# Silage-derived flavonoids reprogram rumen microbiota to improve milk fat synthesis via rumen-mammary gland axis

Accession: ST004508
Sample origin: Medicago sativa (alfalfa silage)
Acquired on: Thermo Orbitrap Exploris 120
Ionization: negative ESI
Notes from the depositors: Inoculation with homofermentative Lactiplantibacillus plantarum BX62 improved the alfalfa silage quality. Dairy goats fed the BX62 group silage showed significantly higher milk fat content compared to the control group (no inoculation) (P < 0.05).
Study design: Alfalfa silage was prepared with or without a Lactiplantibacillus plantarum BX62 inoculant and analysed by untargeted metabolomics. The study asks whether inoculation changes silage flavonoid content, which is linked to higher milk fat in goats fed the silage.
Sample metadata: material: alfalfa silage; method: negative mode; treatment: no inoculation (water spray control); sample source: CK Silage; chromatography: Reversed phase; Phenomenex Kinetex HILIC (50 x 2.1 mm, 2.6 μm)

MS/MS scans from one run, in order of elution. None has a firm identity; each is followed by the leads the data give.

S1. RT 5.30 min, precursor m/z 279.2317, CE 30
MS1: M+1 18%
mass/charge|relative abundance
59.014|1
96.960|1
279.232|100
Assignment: Tentative composition C18H31O2-. May be an in-source fragment.

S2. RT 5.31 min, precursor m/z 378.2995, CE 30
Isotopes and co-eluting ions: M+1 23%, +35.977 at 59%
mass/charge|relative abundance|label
114.092|3|
116.071|100|C5H10NO2-
117.075|3|
334.310|6|C22H40NO- loss of CO2
378.300|93|precursor
Assignment: Tentatively the lipid FA 18:2 amide of valine (C23H41NO3, [M-H]-).

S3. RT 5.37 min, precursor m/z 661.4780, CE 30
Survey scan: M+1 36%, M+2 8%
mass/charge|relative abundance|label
96.960|4|
110.985|4|
167.011|3|
255.232|100|C16H31O2-
256.235|14|
423.250|6|C20H40O7P-
424.253|5|
661.478|9|precursor
Assignment: Tentatively CCCCCCCCCCCCCCCC(=O)OCC(COP(=O)(O)OC)OC(=O)CCCCCCCCCCCCCCC or a related isomer (C36H71O8P, [M-H]-).
Ranked candidates for C36H71O8P [M-H]-: CCCCCCCCCCCCCCCC(=O)OCC(COP(=O)(O)OC)OC(=O)CCCCCCCCCCCCCCC 0.52; CCCCCCCCCCCCCCCCCC(=O)OC(COC(=O)CCCCCCCCCCCCC)COP(=O)(O)OC 0.06; CCCCCCCCCCCCCCCCC(=O)OC(COC(=O)CCCCCCCCCCCCCC)COP(=O)(O)OC 0.06; other 0.36

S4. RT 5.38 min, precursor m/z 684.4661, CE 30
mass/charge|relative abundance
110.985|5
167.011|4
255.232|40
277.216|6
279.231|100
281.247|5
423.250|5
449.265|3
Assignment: [M-H]- of C38H69O8P: CCC=CCC=CCC=CCCCCCCCC(=O)OC(COC(=O)CCCCCCCCCCCCCCC)COP(=O)(O)OC, or an isomer much like it. Likely class: Glycerophospholipids. What was isolated is the M+1 isotope of that ion.

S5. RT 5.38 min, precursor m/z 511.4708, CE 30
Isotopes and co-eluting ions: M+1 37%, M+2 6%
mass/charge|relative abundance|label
96.960|4|
100.933|3|
255.198|5|
255.232|100|C16H31O2-
256.236|10|
271.227|3|
359.664|2|
389.155|2|
401.675|3|
Assignment: Tentative composition C32H63O4-. This scan alone may not settle the call.

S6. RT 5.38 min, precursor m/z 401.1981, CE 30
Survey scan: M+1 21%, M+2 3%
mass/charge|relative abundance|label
63.962|100|
64.970|7|HO2S-
75.008|5|C2H3O3-
79.957|82|
80.965|29|HO3S-
133.032|2|
137.096|4|C9H13O-
173.063|3|
215.143|6|C15H19O- loss of C5H14O5S
233.154|15|C15H21O2- loss of C5H12O4S
234.157|2|
279.195|12|C17H27O3- loss of C3H6O3S
401.199|87|precursor
Assignment: Tentative composition C20H33O6S-.

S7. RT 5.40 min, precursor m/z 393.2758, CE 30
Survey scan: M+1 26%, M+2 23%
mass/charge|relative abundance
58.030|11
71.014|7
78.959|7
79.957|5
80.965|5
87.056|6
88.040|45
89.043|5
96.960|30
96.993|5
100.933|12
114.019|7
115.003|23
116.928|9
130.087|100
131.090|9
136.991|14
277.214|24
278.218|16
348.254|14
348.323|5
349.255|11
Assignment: Precursor loses CH3NO to 348.254. Small ions: 130.087 C6H12NO2-, 115.003 C4H3O4-, 114.019 C4H4NO3-, 88.040 C3H6NO2-, 87.056 C3H7N2O-, 71.014 C3H3O2-, 58.030 C2H4NO-. Formula: undetermined. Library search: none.

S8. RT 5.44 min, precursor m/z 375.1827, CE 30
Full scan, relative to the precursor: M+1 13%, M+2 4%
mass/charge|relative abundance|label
79.957|15|
96.960|100|HO4S-
164.072|2|
295.226|8|C18H31O3- loss of SO3
375.183|95|precursor
Assignment: Tentative composition C18H31O6S-.

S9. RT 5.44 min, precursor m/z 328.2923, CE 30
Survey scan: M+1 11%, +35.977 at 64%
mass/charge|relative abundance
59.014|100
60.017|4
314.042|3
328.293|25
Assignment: C20H39O3-; most likely C20H40O3 as [M-H]-. No structure assigned. What was isolated is the M+1 isotope of that ion.

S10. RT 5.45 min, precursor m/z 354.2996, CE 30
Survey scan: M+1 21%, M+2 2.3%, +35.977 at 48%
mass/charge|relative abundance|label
116.071|88|C5H10NO2-
117.075|2|
310.311|13|C20H40NO- loss of CO2
354.300|100|precursor
Assignment: Tentatively N-Palmitoyl valine, CCCCCCCCCCCCCCCC(=O)NC(C(=O)O)C(C)C or a related isomer (C21H41NO3, [M-H]-). Likely class: Carboxylic acids and derivatives.
Ranked candidates for C21H41NO3 [M-H]-: N-Palmitoyl valine, CCCCCCCCCCCCCCCC(=O)NC(C(=O)O)C(C)C 0.64; 2-(hexadecanoylamino)pentanoic acid, CCCCCCCCCCCCCCCC(=O)NC(CCC)C(=O)O 0.06; other 0.30

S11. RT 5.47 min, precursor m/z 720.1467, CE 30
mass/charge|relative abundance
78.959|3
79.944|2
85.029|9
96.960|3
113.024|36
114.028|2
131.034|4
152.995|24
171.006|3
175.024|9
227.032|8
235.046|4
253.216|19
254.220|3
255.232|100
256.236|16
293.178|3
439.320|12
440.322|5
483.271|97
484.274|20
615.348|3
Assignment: Small ions: 113.024 C5H5O3-, 85.029 C4H5O2-. Formula: undetermined. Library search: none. The spectrum may be mixed.

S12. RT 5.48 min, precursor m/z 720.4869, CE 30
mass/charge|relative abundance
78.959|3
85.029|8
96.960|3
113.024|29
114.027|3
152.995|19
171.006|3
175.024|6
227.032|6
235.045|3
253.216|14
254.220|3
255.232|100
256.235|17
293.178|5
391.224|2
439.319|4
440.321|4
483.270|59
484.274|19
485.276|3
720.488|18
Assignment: Tentative composition C38H72O10P-. The spectrum may be mixed.

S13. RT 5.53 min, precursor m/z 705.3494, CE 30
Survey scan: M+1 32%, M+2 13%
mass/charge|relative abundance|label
96.960|50|HO4S-
152.995|1|
255.232|2|C16H31O2-
277.216|5|C18H29O2-
293.177|2|
567.209|13|C24H39O13S- loss of C10H18
568.211|2|
666.601|2|
667.605|1|
668.598|2|
705.348|100|precursor
Assignment: Tentative composition C34H57O13S-.
Ranked candidates for C34H58O13S [M-H]-: CC(C)C(C=CC(C)C1C(O)C(OS(=O)(=O)O)C2C1(C)CCC1C3(C)CCC(O)CC3C(O)CC12O)CCOC1OCC(O)C(O)C1O 0.18; C=C(CCC(C)C1CC(O)C2C1(C)CCC1C3(C)CCC(O)C(O)C3C(O)CC12O)C(C)COC1OCC(OS(=O)(=O)O)C(OC)C1O 0.13; CC(C)C(=CCOC1OCC(OS(=O)(=O)O)C(O)C1O)CCC(C)C1C(O)C(O)C2C1(C)CCC1C3(C)CCC(O)CC3C(O)CC12O 0.07; CC(C)C(=CCO)CCC(C)C1C(O)C(O)C2C1(C)CCC1C3(C)CCC(OC4OCC(OS(=O)(=O)O)C(O)C4O)CC3C(O)CC12O 0.04; other 0.58

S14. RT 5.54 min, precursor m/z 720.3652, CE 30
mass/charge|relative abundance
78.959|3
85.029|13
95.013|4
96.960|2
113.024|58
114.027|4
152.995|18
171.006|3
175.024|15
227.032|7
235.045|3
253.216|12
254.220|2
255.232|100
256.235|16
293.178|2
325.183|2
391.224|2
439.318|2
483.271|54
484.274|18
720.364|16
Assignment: Small ions: 113.024 C5H5O3-, 85.029 C4H5O2-. Formula: undetermined. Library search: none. The spectrum may be mixed.

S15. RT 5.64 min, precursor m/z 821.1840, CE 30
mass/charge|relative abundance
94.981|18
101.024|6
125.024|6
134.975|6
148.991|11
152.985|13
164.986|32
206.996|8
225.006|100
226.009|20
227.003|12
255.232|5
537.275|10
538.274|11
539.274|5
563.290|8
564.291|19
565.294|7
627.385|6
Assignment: Small ions: 125.024 C6H5O3-, 101.024 C4H5O3-. Formula: undetermined. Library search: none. The spectrum may be mixed.

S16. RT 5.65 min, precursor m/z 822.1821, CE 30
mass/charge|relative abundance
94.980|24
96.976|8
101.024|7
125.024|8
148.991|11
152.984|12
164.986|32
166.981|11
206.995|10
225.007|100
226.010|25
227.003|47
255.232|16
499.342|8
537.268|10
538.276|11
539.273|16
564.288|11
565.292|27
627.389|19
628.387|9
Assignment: Small ions: 125.024 C6H5O3-, 101.024 C4H5O3-. Formula: undetermined. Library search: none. The spectrum may be mixed.

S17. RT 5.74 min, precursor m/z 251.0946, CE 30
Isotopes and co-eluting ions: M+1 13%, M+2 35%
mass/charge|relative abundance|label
76.970|4|CHO2S- loss of C9H18O3
79.957|9|
94.980|2|
100.934|1|
120.960|60|C2HO4S- loss of C8H18O
136.040|1|
251.095|100|precursor
Assignment: Tentatively 2-octoxy-2-oxoethanesulfonic acid, CCCCCCCCOC(=O)CS(=O)(=O)O or a related isomer (C10H20O5S, [M-H]-). Likely class: Organic sulfonic acids and derivatives.
Ranked candidates for C10H20O5S [M-H]-: 2-octoxy-2-oxoethanesulfonic acid, CCCCCCCCOC(=O)CS(=O)(=O)O 0.29; 2-(6-methylheptoxy)-2-oxoethanesulfonic acid, CC(C)CCCCCOC(=O)CS(=O)(=O)O 0.06; CCCCC(CC)COC(=O)CS(=O)(=O)O (in silico) 0.05; other 0.60

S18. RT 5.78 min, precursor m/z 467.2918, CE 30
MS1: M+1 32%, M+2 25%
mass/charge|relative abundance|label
96.960|2|
105.001|3|
153.019|2|
161.024|2|
255.231|3|
431.315|100|C27H43O4- loss of HCl
432.317|18|
Assignment: C27H44ClO4-; most likely C27H44O4 as [M+Cl]-. No structure assigned. Likely class: Cinnamic acids and derivatives. Another ion of the same compound would help confirm this.

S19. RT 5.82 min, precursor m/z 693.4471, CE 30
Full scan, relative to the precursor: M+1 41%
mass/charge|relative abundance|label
78.959|37|O3P-
96.969|6|H2O4P-
139.006|3|
152.995|74|
277.216|100|C18H29O2-
278.220|18|
279.232|98|C18H31O2-
280.235|10|
413.208|24|C21H34O6P-
414.211|5|
415.223|22|C21H36O6P-
416.226|3|
431.218|9|C21H36O7P-
433.234|9|C21H38O7P-
693.448|32|precursor
Assignment: Tentative composition C37H67NaO8P-. Another ion of the same compound would help confirm this.

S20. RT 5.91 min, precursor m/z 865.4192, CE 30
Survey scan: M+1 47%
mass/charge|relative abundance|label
95.014|7|C5H3O2-
101.024|14|C4H5O3-
111.008|20|C5H3O3-
113.024|29|C5H5O3-
119.035|9|C4H7O4-
139.003|21|
225.007|8|
471.345|8|C30H47O4-
499.341|36|C31H47O5-
513.318|14|
567.368|14|C35H51O6-
581.348|8|C35H49O7-
585.378|15|C35H53O7-
625.335|7|C36H49O9-
627.387|89|C37H55O8-
628.390|19|
641.367|50|C37H53O9-
642.370|11|
779.418|8|C41H63O14- loss of C3H2O3
821.430|100|C43H65O15- loss of CO2
822.433|26|
865.432|97|
Assignment: Tentative composition C44H65O17-.

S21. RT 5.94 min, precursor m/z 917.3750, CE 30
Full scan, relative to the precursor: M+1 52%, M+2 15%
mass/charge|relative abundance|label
97.045|5|
111.008|3|
113.024|17|C5H5O3-
141.016|2|
154.996|3|
157.013|3|
178.996|4|C6H4NaO5-
227.016|12|C7H8NaO7-
287.037|15|C9H12NaO9-
367.086|2|
439.319|7|C29H43O3-
637.333|7|C35H50NaO9-
723.335|5|
831.377|4|
873.385|100|C43H62NaO17- loss of CO2
874.388|27|
Assignment: C44H62NaO19-; most likely C44H64O19 as [M+Na-2H]-. No structure assigned. Another ion of the same compound would help confirm this.

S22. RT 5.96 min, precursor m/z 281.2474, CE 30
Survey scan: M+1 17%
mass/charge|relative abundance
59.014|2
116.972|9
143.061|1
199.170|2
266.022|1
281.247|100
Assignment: The ion is C18H33O2-. May be an in-source fragment.
